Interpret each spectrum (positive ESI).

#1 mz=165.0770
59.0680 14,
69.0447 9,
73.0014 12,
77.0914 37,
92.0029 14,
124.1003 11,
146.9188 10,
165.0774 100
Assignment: Best ion formula, uncertain: C7H9N4O+. A better scan would help confirm this. Eluted at 1440 s. CE 53.

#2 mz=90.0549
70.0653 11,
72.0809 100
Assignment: Ion formula C3H8NO2+; adduct and structure open. Much of the strong signal is not assigned to this ion. The spectrum may be mixed. Eluted at 1442 s. CE 53.

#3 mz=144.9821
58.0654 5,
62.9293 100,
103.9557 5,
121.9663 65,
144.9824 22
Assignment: Likely inorganic or metal-containing ion. Eluted at 1442 s. CE 53.

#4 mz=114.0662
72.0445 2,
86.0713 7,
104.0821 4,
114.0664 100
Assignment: Likely Creatinine, CN1CC(=O)NC1=N (C4H7N3O, [M+H]+). Eluted at 1442 s. CE 53.
Assigned peaks: 114.0664: C4H8N3O+ precursor | 86.0713: C3H8N3+ loss of CO | 72.0445: C3H6NO+ loss of CH2N2
Ranked candidates: Creatinine, CN1CC(=O)NC1=N as [M+H]+, p=71% | Creatine, CN(CC(=O)O)C(=N)N as [M+H-H2O]+, p=5% | not listed, p=24%

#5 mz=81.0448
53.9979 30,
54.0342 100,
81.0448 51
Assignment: Best ion formula, uncertain: C4H5N2+. Eluted at 1442 s. CE 53.
Assigned peaks: 81.0448: C4H5N2+ precursor | 54.0342: C3H4N+ loss of HCN
Ranked candidates for C4H4N2 [M+H]+: Pyrimidine, c1cncnc1, p=25% | Pyrazine, c1cnccn1, p=10% | Pyridazine, c1ccnnc1, p=4% | not listed, p=61%

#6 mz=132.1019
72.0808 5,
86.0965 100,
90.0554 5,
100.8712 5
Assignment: Ion C6H14NO2+, likely [M+H]+ of C6H13NO2; structure open. Eluted at 1442 s. CE 53.
Assigned peaks: 90.0554: C3H8NO2+ loss of C3H6 | 86.0965: C5H12N+ loss of CH2O2 | 72.0808: C4H10N+ loss of C2H4O2
Ranked candidates for C6H13NO2 [M+H]+: Isoleucine, CCC(C)C(N)C(=O)O, p=26% | Leucine, CC(C)CC(N)C(=O)O, p=3% | not listed, p=71%

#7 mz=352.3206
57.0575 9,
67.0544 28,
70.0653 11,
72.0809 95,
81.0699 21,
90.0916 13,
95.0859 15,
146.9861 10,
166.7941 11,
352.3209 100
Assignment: [M+H]+ of C22H41NO2; a weak lead is 2-(dimethylamino)ethyl (9Z,12Z)-octadeca-9,12-dienoate, CCCCCC=CCC=CCCCCCCCC(=O)OCCN(C)C or something close to it. Eluted at 1439 s. CE 53.
Assigned peaks: 352.3209: C22H42NO2+ precursor | 95.0859: C7H11+ | 90.0916: C4H12NO+ | 81.0699: C6H9+ | 72.0809: C4H10N+ | 70.0653: C4H8N+ | 67.0544: C5H7+
Ranked candidates for C22H41NO2 [M+H]+: 2-(dimethylamino)ethyl (9Z,12Z)-octadeca-9,12-dienoate, CCCCCC=CCC=CCCCCCCCC(=O)OCCN(C)C, p=53% | N-(1-hydroxybutan-2-yl)octadeca-9,12-dienamide, CCCCCC=CCC=CCCCCCCCC(=O)NC(CC)CO, p=5% | not listed, p=42%

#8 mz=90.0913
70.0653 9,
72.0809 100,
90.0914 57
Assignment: Likely Dimethylethanolamine, CN(C)CCO (C4H11NO, [M+H]+). Eluted at 1442 s. CE 53.
Assigned peaks: 90.0914: C4H12NO+ precursor | 72.0809: C4H10N+ loss of H2O
Ranked candidates for C4H11NO [M+H]+: Dimethylethanolamine, CN(C)CCO, p=77% | not listed, p=23%

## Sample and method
Instrument: Thermo Q Exactive Orbitrap
Study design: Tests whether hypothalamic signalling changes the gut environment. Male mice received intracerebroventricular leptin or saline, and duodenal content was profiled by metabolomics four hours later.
Run type: blank
Title: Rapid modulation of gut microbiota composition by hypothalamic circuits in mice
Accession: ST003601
